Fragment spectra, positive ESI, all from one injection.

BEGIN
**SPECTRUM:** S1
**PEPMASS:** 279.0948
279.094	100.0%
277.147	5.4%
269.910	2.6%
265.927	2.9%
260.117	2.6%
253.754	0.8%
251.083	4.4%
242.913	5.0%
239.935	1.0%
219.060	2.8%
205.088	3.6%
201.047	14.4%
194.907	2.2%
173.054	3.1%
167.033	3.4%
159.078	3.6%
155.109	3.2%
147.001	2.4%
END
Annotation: [M+H]+ of C18H15OP; best candidate, uncertain: Triphenylphosphine oxide, O=P(c1ccccc1)(c1ccccc1)c1ccccc1. Retention 271 s.

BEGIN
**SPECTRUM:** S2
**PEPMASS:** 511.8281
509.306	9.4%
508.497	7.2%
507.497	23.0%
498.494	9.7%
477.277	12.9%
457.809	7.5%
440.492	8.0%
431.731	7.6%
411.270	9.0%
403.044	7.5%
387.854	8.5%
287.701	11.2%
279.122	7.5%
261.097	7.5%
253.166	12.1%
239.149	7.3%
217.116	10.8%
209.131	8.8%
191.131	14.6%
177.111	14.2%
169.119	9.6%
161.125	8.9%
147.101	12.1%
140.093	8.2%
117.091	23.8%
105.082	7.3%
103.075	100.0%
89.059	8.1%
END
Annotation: Low-mass fragments fit 89.059 C4H9O2+. Formula: undetermined. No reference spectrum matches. Retention 269 s.

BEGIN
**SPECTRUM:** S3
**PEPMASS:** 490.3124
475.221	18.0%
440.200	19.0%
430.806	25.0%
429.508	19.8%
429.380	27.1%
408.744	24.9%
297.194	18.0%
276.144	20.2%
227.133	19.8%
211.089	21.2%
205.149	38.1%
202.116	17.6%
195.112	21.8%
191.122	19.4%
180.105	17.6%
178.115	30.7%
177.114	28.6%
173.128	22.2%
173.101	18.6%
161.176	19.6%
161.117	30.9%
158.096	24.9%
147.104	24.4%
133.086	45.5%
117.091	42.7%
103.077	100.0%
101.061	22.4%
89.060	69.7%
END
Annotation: Low-mass fragments fit 161.176 C7H21N4+, 89.060 C4H9O2+. Possible markers: 89.060 (polyethylene glycol unit). Formula: undetermined. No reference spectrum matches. Retention 269 s.

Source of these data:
Organism or sample type: Homo sapiens
Instrument: maXis
Sample metadata: clinical group: healthy; material: facial skin swab; extract: ethanol-water 1:1; method: C18 reverse phase, ESI positive, maXis
Dataset: Shiseido skin samples
Tags: skin, beauty products
